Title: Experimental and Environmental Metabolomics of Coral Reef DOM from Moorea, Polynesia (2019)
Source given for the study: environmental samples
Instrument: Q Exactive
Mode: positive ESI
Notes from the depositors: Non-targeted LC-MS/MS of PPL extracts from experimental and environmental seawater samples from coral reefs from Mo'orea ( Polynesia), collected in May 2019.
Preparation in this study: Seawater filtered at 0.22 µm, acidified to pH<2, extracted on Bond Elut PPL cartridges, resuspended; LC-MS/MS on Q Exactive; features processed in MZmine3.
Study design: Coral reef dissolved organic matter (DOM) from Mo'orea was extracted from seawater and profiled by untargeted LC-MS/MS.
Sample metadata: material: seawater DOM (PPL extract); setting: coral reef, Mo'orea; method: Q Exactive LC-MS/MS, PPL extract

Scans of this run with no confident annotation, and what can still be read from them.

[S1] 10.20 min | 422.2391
81.0702	28
93.0701	32
95.0857	48	C7H11+
101.0599	500	C5H9O2+
105.0701	25
107.0856	29
109.1013	50	C8H13+
111.0079	31
119.0857	23
129.0184	999	C5H5O4+
131.0856	24
133.1013	30
139.0027	28
145.1013	25
157.0134	64	C6H5O5+
159.1172	23
183.1172	25
185.0811	721	C9H13O4+
259.1538	123	C13H23O5+
267.1750	24
295.1690	27
313.1803	29
ID: Ion C19H36NO9+, likely [M+NH4]+ of C19H32O9; structure open. Confidence 0.70.

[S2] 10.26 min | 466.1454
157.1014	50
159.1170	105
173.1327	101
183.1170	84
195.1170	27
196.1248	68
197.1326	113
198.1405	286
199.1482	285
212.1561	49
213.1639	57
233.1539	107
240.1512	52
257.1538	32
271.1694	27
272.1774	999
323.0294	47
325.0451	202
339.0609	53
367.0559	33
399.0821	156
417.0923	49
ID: Tentative formulas, best first: C20H24N3O10+ (score 0.13, explains 90%). By mass alone: 173.1327 C13H17+, 159.1170 C12H15+, 157.1014 C12H13+.

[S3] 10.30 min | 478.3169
81.0701	616	C6H9+
93.0700	464	C7H9+
95.0857	528	C7H11+
105.0700	529	C8H9+
107.0857	633	C8H11+
109.0650	494	C7H9O+
109.1013	996	C8H13+
119.0857	491	C9H11+
131.0858	548	C10H11+
133.1012	511	C10H13+
145.1017	532	C11H13+
157.1016	534	C12H13+
159.1171	438	C12H15+
169.1013	568	C13H13+
171.1172	442	C13H15+
183.1170	667	C14H15+
185.1328	631	C14H17+
197.1327	901	C15H17+
199.1120	483	C14H15O+
253.1977	680
263.1798	452
281.1905	999
ID: Ion C27H44NO6+, likely [M+NH4]+ of C27H40O6; structure open. Confidence 0.99.

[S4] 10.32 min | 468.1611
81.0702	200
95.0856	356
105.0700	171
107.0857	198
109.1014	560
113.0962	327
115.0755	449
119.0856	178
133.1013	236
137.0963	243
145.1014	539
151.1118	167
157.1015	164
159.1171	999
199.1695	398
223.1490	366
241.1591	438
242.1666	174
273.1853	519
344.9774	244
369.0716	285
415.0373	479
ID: Tentative formulas, best first: C20H26N3O10+ (score 0.08, explains 90%). By mass alone: 159.1171 C12H15+, 157.1015 C12H13+, 151.1118 C10H15O+, 145.1014 C11H13+, 137.0963 C9H13O+, 133.1013 C10H13+, 119.0856 C9H11+, 115.0755 C6H11O2+, 113.0962 C7H13O+, 109.1014 C8H13+, 107.0857 C8H11+, 105.0700 C8H9+, 95.0856 C7H11+, 81.0702 C6H9+.

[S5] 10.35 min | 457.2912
81.0702	91	C6H9+
89.0711	135	C3H9N2O+
90.0550	84	C3H8NO2+
93.0700	75	C7H9+
95.0492	82	C6H7O+
95.0856	86	C7H11+
105.0699	65	C8H9+
107.0856	93	C8H11+
109.1013	170	C8H13+
110.0238	94	C5H4NO2+
119.0856	75	C9H11+
121.1014	63	C9H13+
128.0343	234	C5H6NO3+
129.0183	706	C5H5O4+
139.0027	121
145.1014	68	C11H13+
156.0293	100	C6H6NO4+
157.0134	230	C6H5O5+
171.1494	999	C9H19N2O+
185.0811	373	C9H13O4+
212.0919	98	C10H14NO4+
294.1705	165	C16H24NO4+
ID: Ion formula probably C23H41N2O7+. Another ion of the same compound would help confirm this. Confidence 0.52.

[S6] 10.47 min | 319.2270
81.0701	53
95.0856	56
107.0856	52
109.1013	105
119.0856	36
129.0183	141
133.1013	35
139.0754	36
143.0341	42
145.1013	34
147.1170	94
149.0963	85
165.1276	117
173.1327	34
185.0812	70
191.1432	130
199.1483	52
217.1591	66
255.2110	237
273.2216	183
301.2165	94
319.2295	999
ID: Precursor loses H2O to 301.2165, CH2O2 to 273.2216, CH2O2 + H2O to 255.2110. By mass alone: 173.1327 C13H17+, 165.1276 C11H17O+, 149.0963 C10H13O+, 147.1170 C11H15+, 145.1013 C11H13+, 133.1013 C10H13+, 119.0856 C9H11+, 109.1013 C8H13+, 107.0856 C8H11+, 95.0856 C7H11+, 81.0701 C6H9+.

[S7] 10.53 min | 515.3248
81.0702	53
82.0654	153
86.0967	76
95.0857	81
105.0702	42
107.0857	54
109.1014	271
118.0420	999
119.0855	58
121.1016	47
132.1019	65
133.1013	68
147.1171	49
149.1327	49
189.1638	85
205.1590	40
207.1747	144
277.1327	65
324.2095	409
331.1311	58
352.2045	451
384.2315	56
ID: By mass alone: 133.1013 C10H13+, 132.1019 C6H14NO2+, 119.0855 C9H11+, 109.1014 C8H13+, 107.0857 C8H11+, 95.0857 C7H11+, 86.0967 C5H12N+, 82.0654 C5H8N+, 81.0702 C6H9+.

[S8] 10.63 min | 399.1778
81.0704	97	C6H9+
83.0859	133	C6H11+
85.0650	62	C5H9O+
93.0703	104	C7H9+
95.0855	156	C7H11+
98.9841	61
101.0959	103	C6H13O+
105.0700	78	C8H9+
107.0858	103	C8H11+
109.1014	135	C8H13+
119.0854	73	C9H11+
121.1013	86	C9H13+
133.1013	74	C10H13+
143.0105	87	C7H4NaO2+
143.0858	66	C11H11+
145.1011	78	C11H13+
199.0733	449	C11H12NaO2+
296.2952	135
299.1642	185	C19H23O3+
318.2145	98
381.2408	97
399.1783	999	C21H28NaO6+ (precursor)
ID: Ion formula probably C21H28NaO6+. A better scan would help confirm this. Confidence 0.77.
